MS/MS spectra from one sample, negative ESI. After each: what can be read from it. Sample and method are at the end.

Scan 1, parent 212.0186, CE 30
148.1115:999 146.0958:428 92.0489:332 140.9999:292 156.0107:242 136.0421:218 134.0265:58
Unknown. The spectrum may be mixed. tR 143 s.

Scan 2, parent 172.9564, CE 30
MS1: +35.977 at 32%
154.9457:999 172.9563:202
Tentative composition C7H3Cl2O-. May be an in-source fragment. Estimated probability 0.86. tR 143 s.

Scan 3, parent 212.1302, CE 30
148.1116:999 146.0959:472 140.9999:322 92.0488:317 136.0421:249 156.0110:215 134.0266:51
Losses from the precursor: CH2O2 + H2O to 148.1116. The spectrum may be mixed. tR 144 s.

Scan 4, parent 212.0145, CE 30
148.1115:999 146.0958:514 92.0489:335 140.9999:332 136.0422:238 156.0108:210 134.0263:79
No confident match or formula. The spectrum may be mixed. tR 144 s.

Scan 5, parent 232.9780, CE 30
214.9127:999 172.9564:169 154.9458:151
Reads as inorganic or metal-containing ion. Estimated probability 0.80. The spectrum may be mixed. tR 144 s.

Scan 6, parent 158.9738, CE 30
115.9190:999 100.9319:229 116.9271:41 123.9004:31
Reads as inorganic or metal-containing ion. Estimated probability 0.80. tR 144 s.

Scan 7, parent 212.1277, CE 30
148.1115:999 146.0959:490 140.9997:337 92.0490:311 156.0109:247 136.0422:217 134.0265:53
No confident match or formula. The spectrum may be mixed. tR 144 s.

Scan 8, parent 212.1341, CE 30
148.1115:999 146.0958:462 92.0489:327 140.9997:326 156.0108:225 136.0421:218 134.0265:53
No annotation. tR 144 s.

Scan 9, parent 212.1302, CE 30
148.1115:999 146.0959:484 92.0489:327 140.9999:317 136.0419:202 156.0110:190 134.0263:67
Losses from the precursor: CH2O2 + H2O to 148.1115. Candidate ion formulas, none certain: C11H18NO3- (57% of fragment height). Top candidate: [M-H]- of C11H19NO3. Under C11H18NO3-: peaks explained: 148.1115 C10H14N-, 146.0959 C10H12N-, 92.0489 C6H6N-. The spectrum may be mixed. tR 144 s.

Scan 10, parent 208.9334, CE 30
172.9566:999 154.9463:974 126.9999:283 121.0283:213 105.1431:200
Tentative composition C7H4Cl3O-. This scan alone may not settle the call. tR 145 s.

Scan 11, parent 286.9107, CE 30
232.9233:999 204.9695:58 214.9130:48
Reads as metal adduct ion. Estimated probability 0.62. tR 145 s.

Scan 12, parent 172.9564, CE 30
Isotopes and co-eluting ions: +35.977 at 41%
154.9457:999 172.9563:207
Tentative composition C7H3Cl2O-. May be an in-source fragment. Estimated probability 0.86. tR 146 s.

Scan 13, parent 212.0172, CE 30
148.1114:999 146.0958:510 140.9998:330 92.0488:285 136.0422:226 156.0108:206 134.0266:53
Unassigned. The spectrum may be mixed. tR 146 s.

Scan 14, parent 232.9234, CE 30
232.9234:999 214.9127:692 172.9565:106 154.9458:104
Reads as inorganic or metal-containing ion. Estimated probability 0.80. tR 146 s.

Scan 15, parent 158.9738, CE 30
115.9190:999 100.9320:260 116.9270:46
Reads as inorganic or metal-containing ion. Estimated probability 0.80. tR 146 s.

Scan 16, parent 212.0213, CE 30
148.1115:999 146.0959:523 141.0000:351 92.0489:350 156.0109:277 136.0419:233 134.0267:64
No annotation. The spectrum may be mixed. tR 146 s.

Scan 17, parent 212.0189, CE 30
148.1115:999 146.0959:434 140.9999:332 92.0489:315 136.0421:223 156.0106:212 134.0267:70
Unknown. The spectrum may be mixed. tR 146 s.

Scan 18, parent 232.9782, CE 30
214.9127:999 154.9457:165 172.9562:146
Reads as inorganic or metal-containing ion. Estimated probability 0.80. The spectrum may be mixed. tR 146 s.

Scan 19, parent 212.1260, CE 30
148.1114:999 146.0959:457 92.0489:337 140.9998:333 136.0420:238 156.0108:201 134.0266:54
No annotation. The spectrum may be mixed. tR 147 s.

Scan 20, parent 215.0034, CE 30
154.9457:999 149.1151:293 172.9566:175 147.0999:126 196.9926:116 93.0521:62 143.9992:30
Candidate ion formulas, none certain: C10H9Cl2O- (35% of fragment height). The spectrum may be mixed. tR 147 s.

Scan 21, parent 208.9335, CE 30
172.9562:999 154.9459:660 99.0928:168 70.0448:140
Ion C7H4Cl3O-, likely [M-H]- of C7H5Cl3O; structure open. This scan alone may not settle the call. Estimated probability 0.76. tR 147 s.

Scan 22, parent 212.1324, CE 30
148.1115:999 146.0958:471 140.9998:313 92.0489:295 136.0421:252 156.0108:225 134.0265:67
Not annotated. The spectrum may be mixed. tR 147 s.

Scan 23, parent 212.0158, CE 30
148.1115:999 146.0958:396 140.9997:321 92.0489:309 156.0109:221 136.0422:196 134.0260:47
Not annotated. The spectrum may be mixed. tR 147 s.

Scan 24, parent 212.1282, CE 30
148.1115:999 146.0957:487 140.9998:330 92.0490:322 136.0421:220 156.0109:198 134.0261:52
Unknown. The spectrum may be mixed. tR 147 s.

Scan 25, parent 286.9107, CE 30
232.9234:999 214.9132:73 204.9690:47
Reads as metal adduct ion. Estimated probability 0.62. tR 148 s.

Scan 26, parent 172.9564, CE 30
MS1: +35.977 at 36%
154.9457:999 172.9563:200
Tentative composition C7H3Cl2O-. May be an in-source fragment. Estimated probability 0.86. tR 148 s.

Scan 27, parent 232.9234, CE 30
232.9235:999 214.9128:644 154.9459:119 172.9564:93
Reads as inorganic or metal-containing ion. Estimated probability 0.80. tR 148 s.

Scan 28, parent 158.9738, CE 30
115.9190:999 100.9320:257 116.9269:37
Reads as inorganic or metal-containing ion. Estimated probability 0.80. tR 148 s.

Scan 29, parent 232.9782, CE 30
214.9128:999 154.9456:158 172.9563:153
Reads as inorganic or metal-containing ion. Estimated probability 0.80. The spectrum may be mixed. tR 149 s.

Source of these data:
Organism: Homo sapiens
Mass spectrometer: Thermo Q Exactive Plus Orbitrap
This injection: time: time point 1; material: jejunum lumen supernatant; method: CSH, negative mode; factor: Time point 1
Study: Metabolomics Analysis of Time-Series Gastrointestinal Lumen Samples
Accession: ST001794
